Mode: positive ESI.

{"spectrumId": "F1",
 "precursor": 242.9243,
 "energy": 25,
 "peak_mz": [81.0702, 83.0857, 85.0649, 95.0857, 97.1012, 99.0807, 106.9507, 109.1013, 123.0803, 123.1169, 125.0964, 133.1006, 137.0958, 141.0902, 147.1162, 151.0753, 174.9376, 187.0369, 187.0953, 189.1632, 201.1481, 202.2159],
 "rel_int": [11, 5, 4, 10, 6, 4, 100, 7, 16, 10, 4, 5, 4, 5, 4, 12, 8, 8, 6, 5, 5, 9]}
Reads as salt cluster ion (C3HO4F3Na2K+). Retention time: 1.0 min.

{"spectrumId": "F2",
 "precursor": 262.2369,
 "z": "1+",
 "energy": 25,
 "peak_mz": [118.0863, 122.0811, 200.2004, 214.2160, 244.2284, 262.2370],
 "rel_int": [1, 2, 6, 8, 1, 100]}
Likely formula C14H31NO3 ([M+H]+, ion C14H32NO3+). This scan alone may not settle the call. Retention time: 1.0 min.
Peak assignments: 262.2370: precursor; 214.2160: C13H28NO+; 200.2004: C12H26NO+; 122.0811: C4H12NO3+; 118.0863: C5H12NO2+
Possible structures for C14H31NO3 [M+H]+ (probability): 0.44 N,N-bis(2-hydroxyethyl)decan-1-amine oxide, CCCCCCCCCC[N+]([O-])(CCO)CCO; 0.56 none of these

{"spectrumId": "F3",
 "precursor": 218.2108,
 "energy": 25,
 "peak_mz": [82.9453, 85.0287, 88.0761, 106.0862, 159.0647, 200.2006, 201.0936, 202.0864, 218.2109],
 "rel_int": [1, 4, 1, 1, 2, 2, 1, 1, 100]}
Ion formula C12H28NO2+; adduct and structure open. Retention time: 1.0 min.

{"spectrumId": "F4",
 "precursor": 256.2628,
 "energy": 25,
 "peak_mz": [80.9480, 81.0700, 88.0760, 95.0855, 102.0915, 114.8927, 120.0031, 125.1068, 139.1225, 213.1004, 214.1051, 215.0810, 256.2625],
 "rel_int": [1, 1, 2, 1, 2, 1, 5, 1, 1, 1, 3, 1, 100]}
Ion formula C16H34NO+; adduct and structure open. This scan alone may not settle the call. Retention time: 1.0 min.

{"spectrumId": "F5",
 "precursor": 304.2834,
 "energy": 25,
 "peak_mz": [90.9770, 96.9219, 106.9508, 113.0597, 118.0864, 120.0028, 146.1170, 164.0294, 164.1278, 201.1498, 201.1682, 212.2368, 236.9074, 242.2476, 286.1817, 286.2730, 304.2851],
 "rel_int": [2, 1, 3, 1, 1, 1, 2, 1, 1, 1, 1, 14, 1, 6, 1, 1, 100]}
Ion formula probably C17H38NO3+. Retention time: 1.1 min.
Peak assignments: 304.2851: precursor; 242.2476: C15H32NO+; 212.2368: C14H30N+; 164.1278: C7H18NO3+; 146.1170: C7H16NO2+; 118.0864: C5H12NO2+; 113.0597: C6H9O2+

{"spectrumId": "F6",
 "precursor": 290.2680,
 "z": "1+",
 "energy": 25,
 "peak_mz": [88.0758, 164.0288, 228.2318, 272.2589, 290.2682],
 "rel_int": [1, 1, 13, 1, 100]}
Likely formula C16H35NO3 ([M+H]+, ion C16H36NO3+). Retention time: 1.1 min.
Peak assignments: 290.2682: precursor; 272.2589: C16H34NO2+; 228.2318: C14H30NO+
Possible structures for C16H35NO3 [M+H]+ (probability): 0.23 N,N-bis(2-hydroxyethyl)dodecan-1-amine oxide, CCCCCCCCCCCC[N+]([O-])(CCO)CCO; 0.21 2-[decyl-[2-(2-hydroxyethoxy)ethyl]amino]ethanol, CCCCCCCCCCN(CCO)CCOCCO; 0.05 1-[bis(2-hydroxyethyl)amino]dodecan-2-ol, CCCCCCCCCCC(O)CN(CCO)CCO; 0.51 none of these

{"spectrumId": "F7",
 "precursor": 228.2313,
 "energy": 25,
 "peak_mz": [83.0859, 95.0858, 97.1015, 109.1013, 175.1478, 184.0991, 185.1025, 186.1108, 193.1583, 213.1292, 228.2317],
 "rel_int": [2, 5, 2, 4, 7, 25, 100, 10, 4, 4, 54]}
Ion formula probably C14H30NO+. May be an in-source fragment. Much of the strong signal is not assigned to this ion. Retention time: 1.1 min.

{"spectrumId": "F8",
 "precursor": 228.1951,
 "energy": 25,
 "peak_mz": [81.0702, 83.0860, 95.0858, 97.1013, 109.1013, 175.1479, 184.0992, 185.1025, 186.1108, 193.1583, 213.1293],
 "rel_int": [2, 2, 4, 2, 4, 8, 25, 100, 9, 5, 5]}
Ion formula C13H26NO2+; adduct and structure open. Much of the strong signal is not assigned to this ion. Retention time: 1.1 min.

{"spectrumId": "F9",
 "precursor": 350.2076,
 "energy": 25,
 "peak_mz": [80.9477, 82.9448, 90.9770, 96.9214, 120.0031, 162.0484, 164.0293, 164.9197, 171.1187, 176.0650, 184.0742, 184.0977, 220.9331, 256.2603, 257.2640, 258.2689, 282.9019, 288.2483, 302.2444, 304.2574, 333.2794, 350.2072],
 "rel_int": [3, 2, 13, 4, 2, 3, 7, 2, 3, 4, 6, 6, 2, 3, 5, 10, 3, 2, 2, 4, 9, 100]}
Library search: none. No confident formula. Retention time: 1.1 min.

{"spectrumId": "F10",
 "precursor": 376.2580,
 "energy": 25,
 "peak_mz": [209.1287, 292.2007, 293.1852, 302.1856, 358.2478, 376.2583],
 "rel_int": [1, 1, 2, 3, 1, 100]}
Likely CC(C)(C)C(=O)Nc1cc(NC(=O)C(C)(C)C)cc(NC(=O)C(C)(C)C)c1 (C21H33N3O3, [M+H]+). Class: Benzene and substituted derivatives. Retention time: 1.1 min.
Peak assignments: 376.2583: precursor; 358.2478: C21H32N3O2+; 302.1856: C17H24N3O2+; 293.1852: C16H25N2O3+; 209.1287: C11H17N2O2+
Possible structures for C21H33N3O3 [M+H]+ (probability): 0.75 CC(C)(C)C(=O)Nc1cc(NC(=O)C(C)(C)C)cc(NC(=O)C(C)(C)C)c1; 0.25 none of these

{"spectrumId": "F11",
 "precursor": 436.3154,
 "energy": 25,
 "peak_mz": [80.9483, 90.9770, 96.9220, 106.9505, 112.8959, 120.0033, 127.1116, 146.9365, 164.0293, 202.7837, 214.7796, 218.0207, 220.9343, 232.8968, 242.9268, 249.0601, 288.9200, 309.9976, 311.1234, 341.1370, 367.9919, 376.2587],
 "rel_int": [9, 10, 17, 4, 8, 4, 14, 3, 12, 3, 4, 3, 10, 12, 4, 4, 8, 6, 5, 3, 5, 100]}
Ion formula probably C24H42N3O4+. This scan alone may not settle the call. Retention time: 1.1 min.
Peak assignments: 376.2587: C21H34N3O3+; 127.1116: C8H15O+

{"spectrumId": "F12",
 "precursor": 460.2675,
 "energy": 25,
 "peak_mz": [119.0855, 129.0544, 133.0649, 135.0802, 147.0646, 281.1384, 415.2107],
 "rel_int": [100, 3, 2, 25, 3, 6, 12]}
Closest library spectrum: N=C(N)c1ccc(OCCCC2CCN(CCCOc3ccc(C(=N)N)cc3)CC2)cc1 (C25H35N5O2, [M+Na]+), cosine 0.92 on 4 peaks; too weak to name it. Tentative formulas, best first: C26H38NO6+, score 0.53. Under C26H38NO6+: main product ions: 415.2107 C24H31O6+, 281.1384 C15H21O5+, 135.0802 C9H11O+, 119.0855 C9H11+. Precursor loses C2H7N to 415.2107. Retention time: 1.1 min.

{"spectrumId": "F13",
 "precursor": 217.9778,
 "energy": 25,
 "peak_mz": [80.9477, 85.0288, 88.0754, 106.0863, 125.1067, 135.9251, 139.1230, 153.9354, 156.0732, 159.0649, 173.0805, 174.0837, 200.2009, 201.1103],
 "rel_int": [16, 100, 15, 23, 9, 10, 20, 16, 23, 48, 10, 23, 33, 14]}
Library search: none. No confident formula. Retention time: 1.1 min.

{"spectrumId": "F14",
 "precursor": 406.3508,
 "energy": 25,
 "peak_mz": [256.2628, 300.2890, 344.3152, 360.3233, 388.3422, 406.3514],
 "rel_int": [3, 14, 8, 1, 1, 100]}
Likely formula C22H47NO5 ([M+H]+, ion C22H48NO5+). Retention time: 1.2 min.
Peak assignments: 406.3514: precursor; 344.3152: C20H42NO3+; 300.2890: C18H38NO2+; 256.2628: C16H34NO+
Possible structures for C22H47NO5 [M+H]+ (probability): 0.48 CCCCCCCCCCCCN(CCOCCO)CCOCCOCCO; 0.52 none of these

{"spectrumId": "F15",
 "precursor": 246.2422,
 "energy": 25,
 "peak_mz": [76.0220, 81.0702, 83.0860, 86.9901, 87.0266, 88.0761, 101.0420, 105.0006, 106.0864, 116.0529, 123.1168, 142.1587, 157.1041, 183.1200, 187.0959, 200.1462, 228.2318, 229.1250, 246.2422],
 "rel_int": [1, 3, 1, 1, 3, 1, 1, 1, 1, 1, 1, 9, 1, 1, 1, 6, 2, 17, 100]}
Ion formula C14H32NO2+; adduct and structure open. This scan alone may not settle the call. Retention time: 1.2 min.

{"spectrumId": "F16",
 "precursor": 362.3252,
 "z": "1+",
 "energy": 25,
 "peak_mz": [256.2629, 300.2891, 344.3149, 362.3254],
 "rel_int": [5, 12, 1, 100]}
Likely formula C20H43NO4 ([M+H]+, ion C20H44NO4+). Class: Organonitrogen compounds. Retention time: 1.2 min.
Peak assignments: 362.3254: precursor; 344.3149: C20H42NO3+; 300.2891: C18H38NO2+; 256.2629: C16H34NO+
Possible structures for C20H43NO4 [M+H]+ (probability): 0.36 CCCCCCCCCCCCN(CCOCCO)CCOCCO; 0.64 none of these

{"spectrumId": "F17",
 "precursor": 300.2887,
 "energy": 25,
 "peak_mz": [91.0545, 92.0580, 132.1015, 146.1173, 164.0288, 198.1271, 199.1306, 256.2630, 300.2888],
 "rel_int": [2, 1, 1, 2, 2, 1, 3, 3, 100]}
Ion formula probably C18H38NO2+. Retention time: 1.2 min.
Peak assignments: 300.2888: precursor; 256.2630: C16H34NO+; 146.1173: C7H16NO2+; 132.1015: C6H14NO2+; 91.0545: C7H7+
Possible structures for C18H38NO2 [M]+ (probability): 0.50 2-(4-dodecylmorpholin-4-ium-4-yl)ethanol, CCCCCCCCCCCC[N+]1(CCO)CCOCC1; 0.50 none of these

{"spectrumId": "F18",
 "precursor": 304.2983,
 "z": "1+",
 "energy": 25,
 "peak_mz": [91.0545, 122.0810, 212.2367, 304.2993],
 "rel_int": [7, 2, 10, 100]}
[M]+ of C21H38N; a weak lead is Benzododecinium, CCCCCCCCCCCC[N+](C)(C)Cc1ccccc1 or something close to it. Class: Benzene and substituted derivatives. Retention time: 1.2 min.
Peak assignments: 304.2993: precursor; 212.2367: C14H30N+; 91.0545: C7H7+
Possible structures (probability): 0.66 Benzododecinium, CCCCCCCCCCCC[N+](C)(C)Cc1ccccc1 as [M]+; 0.05 N-benzyl-12-methyltridecan-1-amine, CC(C)CCCCCCCCCCCNCc1ccccc1 as [M+H]+; 0.29 none of these

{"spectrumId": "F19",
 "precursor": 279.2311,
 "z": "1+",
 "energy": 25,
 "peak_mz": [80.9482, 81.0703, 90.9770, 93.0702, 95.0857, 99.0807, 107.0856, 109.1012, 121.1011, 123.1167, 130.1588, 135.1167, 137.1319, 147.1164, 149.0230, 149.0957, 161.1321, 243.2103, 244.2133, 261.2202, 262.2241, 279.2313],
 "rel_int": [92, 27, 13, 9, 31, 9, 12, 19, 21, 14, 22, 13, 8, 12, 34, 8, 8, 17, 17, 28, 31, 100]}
Ion formula C18H31O2+; adduct and structure open. Retention time: 1.2 min.

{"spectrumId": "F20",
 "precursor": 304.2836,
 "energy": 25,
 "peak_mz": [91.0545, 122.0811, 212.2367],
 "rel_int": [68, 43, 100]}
Likely formula C17H37NO3 ([M+H]+, ion C17H38NO3+). The spectrum may be mixed. Retention time: 1.2 min.
Peak assignments: 212.2367: C14H30N+; 122.0811: C4H12NO3+; 91.0545: C7H7+
Possible structures (probability): 0.14 CCCCCCCCCCCCCNCC(O)C(O)CO as [M+H]+ (in silico); 0.04 2,3-dihydroxypropoxy-dodecyl-dimethylazanium, CCCCCCCCCCCC[N+](C)(C)OCC(O)CO as [M]+; 0.82 none of these

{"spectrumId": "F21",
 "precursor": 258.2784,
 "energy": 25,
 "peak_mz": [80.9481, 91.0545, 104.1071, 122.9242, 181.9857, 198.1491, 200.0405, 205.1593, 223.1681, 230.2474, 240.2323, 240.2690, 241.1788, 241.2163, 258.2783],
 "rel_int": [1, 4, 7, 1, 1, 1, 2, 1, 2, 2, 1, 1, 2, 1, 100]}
Ion formula probably C16H36NO+. Retention time: 1.2 min.

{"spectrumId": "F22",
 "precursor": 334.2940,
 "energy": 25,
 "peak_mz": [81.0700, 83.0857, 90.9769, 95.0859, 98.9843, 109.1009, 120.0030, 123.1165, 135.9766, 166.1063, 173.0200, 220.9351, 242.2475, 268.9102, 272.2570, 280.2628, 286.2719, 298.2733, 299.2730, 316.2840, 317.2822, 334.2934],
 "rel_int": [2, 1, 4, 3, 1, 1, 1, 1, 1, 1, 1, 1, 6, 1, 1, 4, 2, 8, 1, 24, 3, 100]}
Likely formula C18H39NO4 ([M+H]+, ion C18H40NO4+). The spectrum may be mixed. Retention time: 1.3 min.
Peak assignments: 334.2934: precursor; 316.2840: C18H38NO3+; 298.2733: C18H36NO2+; 280.2628: C18H34NO+; 242.2475: C15H32NO+; 123.1165: C9H15+; 109.1009: C8H13+; 95.0859: C7H11+; 83.0857: C6H11+; 81.0700: C6H9+

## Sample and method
Species: Homo sapiens
Mass spectrometer: ABI Sciex 6600 TripleTOF
Study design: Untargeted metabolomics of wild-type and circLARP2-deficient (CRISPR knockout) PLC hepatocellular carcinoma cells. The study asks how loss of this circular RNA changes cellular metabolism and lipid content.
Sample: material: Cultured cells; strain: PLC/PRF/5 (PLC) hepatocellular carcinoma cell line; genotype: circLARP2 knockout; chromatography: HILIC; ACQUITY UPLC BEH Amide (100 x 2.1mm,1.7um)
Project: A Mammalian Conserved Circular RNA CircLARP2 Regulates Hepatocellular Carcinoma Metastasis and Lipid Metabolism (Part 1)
